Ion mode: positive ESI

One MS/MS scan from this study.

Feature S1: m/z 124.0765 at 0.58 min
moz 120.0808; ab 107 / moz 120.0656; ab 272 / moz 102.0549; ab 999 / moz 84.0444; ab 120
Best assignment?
Low-mass fragments fit 84.0444 C4H6NO+. No confident formula. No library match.
